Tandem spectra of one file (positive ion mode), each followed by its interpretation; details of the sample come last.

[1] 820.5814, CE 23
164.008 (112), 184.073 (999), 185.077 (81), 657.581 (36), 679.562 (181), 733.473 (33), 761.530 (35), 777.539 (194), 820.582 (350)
The ion is C45H84NNaO8P+. Class: Glycerophospholipids. A better scan would help confirm this. The spectrum may be mixed. Eluted at 8.3 min.
Peak assignments: 820.582 C45H84NNaO8P+ (precursor); 777.539 C43H79NaO8P+ (C2H5N lost); 679.562 C43H76NaO4+; 164.008 C2H8NNaO4P+

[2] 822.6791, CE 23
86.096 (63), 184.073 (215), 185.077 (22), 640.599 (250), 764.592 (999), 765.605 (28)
The ion is C49H92NO8+. A better scan would help confirm this. Much of the strong signal is not assigned to this ion. Eluted at 8.6 min.

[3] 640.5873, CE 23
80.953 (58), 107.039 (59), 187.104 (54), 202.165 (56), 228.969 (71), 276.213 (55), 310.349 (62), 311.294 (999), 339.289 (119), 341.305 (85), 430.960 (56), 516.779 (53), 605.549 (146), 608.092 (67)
Ion C39H78NO5+, likely [M+NH4]+ of C39H74O5; structure open. A better scan would help confirm this. Eluted at 9.0 min.
Peak assignments: 605.549 C39H73O4+ (H2O + NH3 lost); 341.305 C21H41O3+; 339.289 C21H39O3+; 311.294 C20H39O2+

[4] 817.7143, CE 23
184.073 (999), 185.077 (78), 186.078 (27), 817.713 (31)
Ion C47H98N2O6P+, likely [M+H]+ of C47H97N2O6P; structure open. Class: Sphingolipids. Eluted at 9.1 min.
Peak assignments: 817.713 C47H98N2O6P+ (precursor); 184.073 C5H15NO4P+

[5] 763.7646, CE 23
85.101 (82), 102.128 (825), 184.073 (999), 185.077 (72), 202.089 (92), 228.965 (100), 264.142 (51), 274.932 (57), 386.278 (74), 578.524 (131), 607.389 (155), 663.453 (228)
Unassigned. Eluted at 9.1 min.

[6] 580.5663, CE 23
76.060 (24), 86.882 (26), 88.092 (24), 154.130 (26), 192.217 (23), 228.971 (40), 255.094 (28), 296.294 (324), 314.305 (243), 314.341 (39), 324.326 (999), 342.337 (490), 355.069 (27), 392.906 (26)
Ion C37H74NO3+, likely [M+H]+ of C37H73NO3; structure open. Eluted at 9.1 min.
Peak assignments: 342.337 C21H44NO2+; 324.326 C21H42NO+; 314.305 C19H40NO2+; 296.294 C19H38NO+

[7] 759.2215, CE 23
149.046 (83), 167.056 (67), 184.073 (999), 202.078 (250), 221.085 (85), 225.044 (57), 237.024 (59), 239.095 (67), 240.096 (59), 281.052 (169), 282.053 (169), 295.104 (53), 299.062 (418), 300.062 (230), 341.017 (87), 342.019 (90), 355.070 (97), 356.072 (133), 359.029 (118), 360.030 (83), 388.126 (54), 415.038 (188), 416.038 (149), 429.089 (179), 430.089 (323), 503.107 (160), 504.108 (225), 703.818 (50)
Unknown. Eluted at 10.3 min.

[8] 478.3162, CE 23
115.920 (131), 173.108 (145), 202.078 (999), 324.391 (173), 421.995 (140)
Best ion formula, uncertain: C27H44NO6+. The spectrum may be mixed. Eluted at 10.6 min.
Peak assignments: 202.078 C16H10+•

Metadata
Organism or sample type: Homo sapiens
Instrument: Thermo Orbitrap Exploris 240
This injection: time: 48 hours post infection; material: cultured fibroblast cells; treatment: HCMV infection (TB40/E-GFP); strain: HFF-hTERT fibroblasts; chromatography: Reversed phase; Phenomenex Kinetex C18 (100 x 2.1mm,2.6um)
Project: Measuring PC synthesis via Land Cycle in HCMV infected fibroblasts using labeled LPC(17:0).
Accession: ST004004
